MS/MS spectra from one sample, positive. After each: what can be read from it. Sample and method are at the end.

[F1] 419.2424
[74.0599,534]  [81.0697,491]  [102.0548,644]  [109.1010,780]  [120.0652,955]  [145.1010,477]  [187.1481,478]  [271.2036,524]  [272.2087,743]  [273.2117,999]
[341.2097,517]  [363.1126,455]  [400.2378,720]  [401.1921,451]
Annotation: Tentative composition C24H35O6+. It comes off at 330 s.

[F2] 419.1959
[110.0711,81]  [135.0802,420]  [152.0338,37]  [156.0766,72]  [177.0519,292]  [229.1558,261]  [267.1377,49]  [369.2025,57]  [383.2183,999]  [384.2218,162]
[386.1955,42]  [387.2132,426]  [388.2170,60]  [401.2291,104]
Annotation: Precursor loses HCl to 383.2183. By mass alone: 156.0766 C6H10N3O2+, 135.0802 C9H11O+, 110.0711 C5H8N3+. No formula scored well. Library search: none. It comes off at 365 s.

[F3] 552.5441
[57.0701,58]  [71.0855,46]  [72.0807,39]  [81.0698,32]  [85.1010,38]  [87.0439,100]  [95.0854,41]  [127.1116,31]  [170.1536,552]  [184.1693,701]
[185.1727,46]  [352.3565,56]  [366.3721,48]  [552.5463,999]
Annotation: Tentative composition C34H70N3O2+. Confidence 0.59. It comes off at 539 s.
Assigned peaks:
- 57.0701 = C4H9+
- 71.0855 = C5H11+
- 72.0807 = C4H10N+
- 81.0698 = C6H9+
- 85.1010 = C6H13+
- 87.0439 = C4H7O2+
- 95.0854 = C7H11+
- 127.1116 = C8H15O+
- 170.1536 = C10H20NO+
- 184.1693 = C11H22NO+
- 352.3565 = C23H46NO+
- 366.3721 = C24H48NO+
- 552.5463 = precursor

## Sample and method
Organism or sample type: Alternaria
Mass spectrometer: Q Exactive
Sample: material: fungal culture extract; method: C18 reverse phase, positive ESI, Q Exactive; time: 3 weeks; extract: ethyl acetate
Project: Chemical and Genetic Fungal Diversity
Tags: LCMS, ALTERNARIA
